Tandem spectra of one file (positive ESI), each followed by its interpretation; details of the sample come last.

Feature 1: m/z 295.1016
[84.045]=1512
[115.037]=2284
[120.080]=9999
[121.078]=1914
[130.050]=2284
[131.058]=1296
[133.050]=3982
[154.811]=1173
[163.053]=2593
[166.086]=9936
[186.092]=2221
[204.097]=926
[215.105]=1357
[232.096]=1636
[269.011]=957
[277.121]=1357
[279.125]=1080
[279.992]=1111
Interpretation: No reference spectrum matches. No formula scored well. Mass differences fit C6H10O5 to 133.050, C6H12O6 to 115.037. Small ions: 130.050 C5H8NO3+, 84.045 C4H6NO+. Possible markers: 84.045 (glutamate or glutamine fragment). Retention 3.2 min.

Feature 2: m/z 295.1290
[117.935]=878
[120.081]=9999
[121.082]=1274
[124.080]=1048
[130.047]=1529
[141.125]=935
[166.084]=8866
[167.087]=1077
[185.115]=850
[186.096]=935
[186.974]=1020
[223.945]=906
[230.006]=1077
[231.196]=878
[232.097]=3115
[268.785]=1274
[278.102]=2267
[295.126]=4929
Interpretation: [M+H]+ of C14H18N2O5; best candidate, uncertain: Glutamylphenylalanine, NC(CCC(=O)NC(Cc1ccccc1)C(=O)O)C(=O)O. Class: Carboxylic acids and derivatives. Retention 3.1 min.
Ranked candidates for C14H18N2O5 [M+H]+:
  Glutamylphenylalanine, NC(CCC(=O)NC(Cc1ccccc1)C(=O)O)C(=O)O 58%
  other 42%
Assigned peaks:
  m/z 120.081 C8H10N+
  m/z 232.097 C13H14NO3+ (loss of CH5NO2)
  m/z 278.102 C14H16NO5+ (loss of NH3)
  m/z 295.126 C14H19N2O5+ precursor

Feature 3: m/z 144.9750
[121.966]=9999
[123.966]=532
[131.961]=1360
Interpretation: Reads as inorganic or metal-containing ion. A better scan would help confirm this. Retention 10.5 min.

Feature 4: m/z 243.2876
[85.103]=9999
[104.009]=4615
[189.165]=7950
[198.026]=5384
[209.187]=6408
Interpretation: Tentative composition C16H36N+. What was isolated is the M+1 isotope of that ion. Retention 7.3 min.

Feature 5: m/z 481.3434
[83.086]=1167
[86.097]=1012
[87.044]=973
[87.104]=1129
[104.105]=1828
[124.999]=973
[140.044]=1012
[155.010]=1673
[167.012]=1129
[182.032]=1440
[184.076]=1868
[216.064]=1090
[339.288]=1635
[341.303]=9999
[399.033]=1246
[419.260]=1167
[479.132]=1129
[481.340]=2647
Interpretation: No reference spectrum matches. No formula scored well. Small ions: 87.044 C4H7O2+, 86.097 C5H12N+, 83.086 C6H11+. Retention 6.4 min.

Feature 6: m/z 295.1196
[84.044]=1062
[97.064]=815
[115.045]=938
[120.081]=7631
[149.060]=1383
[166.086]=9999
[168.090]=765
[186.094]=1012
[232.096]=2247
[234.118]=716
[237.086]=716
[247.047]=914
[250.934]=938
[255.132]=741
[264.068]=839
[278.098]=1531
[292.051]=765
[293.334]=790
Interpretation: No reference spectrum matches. Candidate ion formulas, none certain: C16H15N4O2+, score 0.09. Small ions: 120.081 C8H10N+, 84.044 C4H6NO+. Possible markers: 120.081 (phenylalanine immonium). Retention 3.1 min.

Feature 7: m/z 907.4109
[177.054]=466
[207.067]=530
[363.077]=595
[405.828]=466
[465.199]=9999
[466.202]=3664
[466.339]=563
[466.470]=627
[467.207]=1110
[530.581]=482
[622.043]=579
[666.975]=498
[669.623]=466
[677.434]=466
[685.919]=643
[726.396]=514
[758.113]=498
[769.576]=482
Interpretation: C48H60N4NaO12+; most likely C24H30N2O6 as [2M+Na]+. No structure assigned. Another ion of the same compound would help confirm this. Retention 3.3 min.
Assigned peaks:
  m/z 177.054 C10H9O3+
  m/z 207.067 C12H7N4+

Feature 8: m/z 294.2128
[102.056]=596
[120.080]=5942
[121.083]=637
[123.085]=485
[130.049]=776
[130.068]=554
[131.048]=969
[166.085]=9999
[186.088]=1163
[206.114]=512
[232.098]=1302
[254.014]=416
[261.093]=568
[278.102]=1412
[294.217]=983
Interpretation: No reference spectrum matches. No formula scored well. Retention 2.6 min.

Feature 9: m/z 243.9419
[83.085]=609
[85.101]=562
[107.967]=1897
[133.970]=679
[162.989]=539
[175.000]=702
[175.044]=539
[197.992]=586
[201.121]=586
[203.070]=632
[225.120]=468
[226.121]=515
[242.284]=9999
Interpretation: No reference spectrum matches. No formula scored well. Retention 10.5 min.

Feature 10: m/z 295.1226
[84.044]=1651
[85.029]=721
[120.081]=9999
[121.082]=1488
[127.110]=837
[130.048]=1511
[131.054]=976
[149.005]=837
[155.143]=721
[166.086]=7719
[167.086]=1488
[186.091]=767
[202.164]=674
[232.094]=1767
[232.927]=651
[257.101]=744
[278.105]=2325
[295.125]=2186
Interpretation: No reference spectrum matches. Candidate ion formulas, none certain: C13H19N4O2S+, score 0.08. Small ions: 155.143 C10H19O+, 120.081 C8H10N+, 85.029 C4H5O2+, 84.044 C4H6NO+. Possible markers: 120.081 (phenylalanine immonium), 84.044 (glutamate or glutamine fragment). Retention 3.1 min.

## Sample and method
Source: Homo sapiens
Acquired on: impact
Preparation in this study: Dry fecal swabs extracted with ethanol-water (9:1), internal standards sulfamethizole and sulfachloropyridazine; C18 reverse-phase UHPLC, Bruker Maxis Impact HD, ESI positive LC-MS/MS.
Run details: method: C18 reverse phase, ESI positive, Maxis Impact HD; time: day 24; extract: ethanol-water (9:1); material: feces; clinical group: healthy
Data set: Malawi Legume Study
Tags: Stool, metabolomics
